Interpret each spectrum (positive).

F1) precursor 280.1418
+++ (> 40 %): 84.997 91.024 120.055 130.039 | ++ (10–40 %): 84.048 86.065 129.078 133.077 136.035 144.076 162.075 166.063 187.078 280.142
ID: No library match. Formula: undetermined. By mass alone: 144.076 C5H10N3O2+, 120.055 C6H6N3+. Elutes at 147 s.

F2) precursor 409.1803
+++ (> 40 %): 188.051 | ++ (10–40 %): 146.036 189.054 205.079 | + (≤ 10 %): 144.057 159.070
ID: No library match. Formula: undetermined. Elutes at 56 s.

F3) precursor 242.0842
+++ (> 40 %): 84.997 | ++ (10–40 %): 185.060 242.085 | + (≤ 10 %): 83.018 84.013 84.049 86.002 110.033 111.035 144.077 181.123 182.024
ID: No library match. Tentative formulas, best first: C11H16NO3S+ (34% of fragment height). Elutes at 40 s.

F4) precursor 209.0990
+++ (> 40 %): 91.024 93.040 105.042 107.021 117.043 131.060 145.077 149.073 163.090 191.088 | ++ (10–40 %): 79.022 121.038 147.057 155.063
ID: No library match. Formula: undetermined. Precursor loses H2O to 191.088. Elutes at 174 s.

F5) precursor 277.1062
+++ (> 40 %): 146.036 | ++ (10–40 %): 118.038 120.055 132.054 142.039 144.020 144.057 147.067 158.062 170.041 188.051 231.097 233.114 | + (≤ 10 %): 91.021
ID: Likely calcium adduct ion: CaC13H21N2S+. Confidence 0.50. Elutes at 117 s.

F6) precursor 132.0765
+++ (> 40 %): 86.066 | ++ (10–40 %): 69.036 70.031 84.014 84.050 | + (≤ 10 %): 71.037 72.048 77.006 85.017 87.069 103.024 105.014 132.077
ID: Composition C4H10N3O2+; not identified further. A better scan would help confirm this. Much of the strong signal is not assigned to this ion. Elutes at 22 s.

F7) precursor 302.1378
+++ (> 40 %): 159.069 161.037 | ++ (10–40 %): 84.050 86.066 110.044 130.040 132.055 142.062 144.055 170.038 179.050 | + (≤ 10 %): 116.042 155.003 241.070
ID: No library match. Formula: undetermined. By mass alone: 144.055 C8H6N3+, 132.055 C7H6N3+, 130.040 C7H4N3+. Elutes at 160 s.

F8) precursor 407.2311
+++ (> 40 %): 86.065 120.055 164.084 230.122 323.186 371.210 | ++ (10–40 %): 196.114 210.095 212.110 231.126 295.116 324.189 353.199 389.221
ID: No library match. Formula: undetermined. Precursor loses H2O to 389.221, 2 H2O to 371.210, 3 H2O to 353.199. By mass alone: 120.055 C6H6N3+. Elutes at 147 s.

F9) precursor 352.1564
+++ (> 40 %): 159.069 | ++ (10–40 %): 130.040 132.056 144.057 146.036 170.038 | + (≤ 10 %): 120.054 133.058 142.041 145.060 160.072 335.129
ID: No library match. Formula: undetermined. By mass alone: 132.056 C7H6N3+, 130.040 C7H4N3+. Elutes at 183 s.

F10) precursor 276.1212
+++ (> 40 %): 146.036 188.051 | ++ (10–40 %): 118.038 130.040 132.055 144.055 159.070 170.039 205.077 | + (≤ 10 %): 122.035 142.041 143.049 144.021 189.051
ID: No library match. Formula: undetermined. By mass alone: 144.055 C8H6N3+, 130.040 C7H4N3+. Elutes at 108 s.

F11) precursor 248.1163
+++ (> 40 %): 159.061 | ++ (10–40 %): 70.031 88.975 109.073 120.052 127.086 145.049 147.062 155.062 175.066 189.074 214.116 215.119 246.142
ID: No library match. Formula: undetermined. Elutes at 181 s.

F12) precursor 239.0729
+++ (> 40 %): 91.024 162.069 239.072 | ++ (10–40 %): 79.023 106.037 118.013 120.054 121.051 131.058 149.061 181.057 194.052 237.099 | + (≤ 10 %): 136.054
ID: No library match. Formula: undetermined. Precursor loses CH3NO to 194.052. Elutes at 169 s.

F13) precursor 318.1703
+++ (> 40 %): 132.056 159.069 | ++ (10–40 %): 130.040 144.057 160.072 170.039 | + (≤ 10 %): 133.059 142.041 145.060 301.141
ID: Tentative composition C18H24NO4+. A better scan would help confirm this. Elutes at 177 s.

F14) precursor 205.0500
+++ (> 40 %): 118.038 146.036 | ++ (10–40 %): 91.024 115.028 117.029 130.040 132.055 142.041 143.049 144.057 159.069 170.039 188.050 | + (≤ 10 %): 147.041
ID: Tentative composition C11H9O4+. Much of the strong signal is not assigned to this ion. Elutes at 74 s.

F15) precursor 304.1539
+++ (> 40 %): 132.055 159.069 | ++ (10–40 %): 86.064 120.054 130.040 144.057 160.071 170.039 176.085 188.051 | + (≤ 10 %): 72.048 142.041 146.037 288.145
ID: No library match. Formula: undetermined. By mass alone: 132.055 C7H6N3+, 130.040 C7H4N3+. Elutes at 141 s.

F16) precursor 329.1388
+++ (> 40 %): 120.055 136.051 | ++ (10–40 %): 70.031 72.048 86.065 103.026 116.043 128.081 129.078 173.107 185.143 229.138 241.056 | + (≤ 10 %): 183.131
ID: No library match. Formula: undetermined. By mass alone: 173.107 C11H13N2+, 120.055 C6H6N3+. Elutes at 141 s.

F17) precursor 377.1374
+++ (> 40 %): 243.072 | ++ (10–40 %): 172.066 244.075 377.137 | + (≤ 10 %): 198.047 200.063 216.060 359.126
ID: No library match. Tentative formulas, best first: C15H25N2O7S+ (91% of fragment height). Elutes at 156 s.

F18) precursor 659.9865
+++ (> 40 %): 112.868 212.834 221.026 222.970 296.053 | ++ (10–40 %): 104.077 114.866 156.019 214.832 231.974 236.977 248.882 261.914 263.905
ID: Likely inorganic or metal-containing ion. Confidence 0.65. Elutes at 15 s.

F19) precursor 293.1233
+++ (> 40 %): 293.123 [C11H18N4NaO4+ (precursor)] | ++ (10–40 %): 110.044 [C2H8NO4+] 136.037 [C5H7NNaO2+] 137.021 [C5H6NaO3+] 275.113 278.149 | + (≤ 10 %): 120.053 [C4H7N3Na+] 139.087 [C7H11N2O+] 144.019 159.095 171.119 248.147 276.113 291.110
ID: Tentative composition C11H18N4NaO4+. Another ion of the same compound would help confirm this. Confidence 0.72. Elutes at 185 s.

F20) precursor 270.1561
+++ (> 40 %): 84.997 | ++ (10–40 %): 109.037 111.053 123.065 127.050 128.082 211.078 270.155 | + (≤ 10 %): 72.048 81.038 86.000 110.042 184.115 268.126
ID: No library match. Formula: undetermined. By mass alone: 127.050 C5H7N2O2+. Elutes at 162 s.

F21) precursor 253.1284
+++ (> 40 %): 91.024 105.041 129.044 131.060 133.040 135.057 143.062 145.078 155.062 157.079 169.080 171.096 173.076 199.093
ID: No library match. Formula: undetermined. By mass alone: 131.060 C8H7N2+. Elutes at 186 s.

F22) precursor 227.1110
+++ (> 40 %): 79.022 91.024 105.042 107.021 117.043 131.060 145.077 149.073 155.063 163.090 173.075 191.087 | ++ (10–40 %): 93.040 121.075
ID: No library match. Formula: undetermined. Elutes at 175 s.

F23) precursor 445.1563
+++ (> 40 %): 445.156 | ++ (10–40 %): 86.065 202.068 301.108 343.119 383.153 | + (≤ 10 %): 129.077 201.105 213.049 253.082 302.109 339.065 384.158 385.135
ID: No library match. Formula: undetermined. Precursor loses C2H4O2 to 385.135. Elutes at 156 s.

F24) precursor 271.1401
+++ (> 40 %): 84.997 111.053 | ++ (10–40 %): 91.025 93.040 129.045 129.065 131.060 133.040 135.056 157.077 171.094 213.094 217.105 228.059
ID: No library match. Formula: undetermined. By mass alone: 131.060 C8H7N2+. Elutes at 170 s.

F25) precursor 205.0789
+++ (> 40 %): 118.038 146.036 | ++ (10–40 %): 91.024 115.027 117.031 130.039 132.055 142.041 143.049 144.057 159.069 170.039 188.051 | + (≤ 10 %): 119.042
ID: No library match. Formula: undetermined. Precursor loses NH3 to 188.051. Elutes at 69 s.

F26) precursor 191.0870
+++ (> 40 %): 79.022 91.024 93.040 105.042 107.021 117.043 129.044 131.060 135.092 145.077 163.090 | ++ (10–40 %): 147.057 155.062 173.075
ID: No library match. Formula: undetermined. Precursor loses H2O to 173.075. Elutes at 174 s.

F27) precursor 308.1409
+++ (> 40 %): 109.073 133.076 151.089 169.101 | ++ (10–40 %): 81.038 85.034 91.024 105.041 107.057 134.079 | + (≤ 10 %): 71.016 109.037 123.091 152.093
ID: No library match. Formula: undetermined. By mass alone: 169.101 C13H13+, 133.076 C8H9N2+. Elutes at 155 s.

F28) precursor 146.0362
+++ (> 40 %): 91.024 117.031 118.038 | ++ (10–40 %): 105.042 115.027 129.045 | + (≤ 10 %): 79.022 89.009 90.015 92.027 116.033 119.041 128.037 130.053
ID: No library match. Formula: undetermined. Elutes at 175 s.

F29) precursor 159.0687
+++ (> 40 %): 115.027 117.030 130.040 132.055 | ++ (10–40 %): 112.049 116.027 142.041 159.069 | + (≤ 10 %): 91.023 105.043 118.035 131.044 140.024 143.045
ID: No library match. Formula: undetermined. Precursor loses NH3 to 142.041. Elutes at 48 s.

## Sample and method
Source: Agaricus subrutilescens
Mass spectrometer: impact HD
Study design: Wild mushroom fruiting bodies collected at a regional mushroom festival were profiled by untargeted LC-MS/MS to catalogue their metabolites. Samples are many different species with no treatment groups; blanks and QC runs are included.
Extract: methanol
Setting: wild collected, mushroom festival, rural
Material: mushroom fruiting body tissue
Project: Mount Pisgah Mushrooms 2019 Samples
Tags: Mushrooms, Mount Pisgah
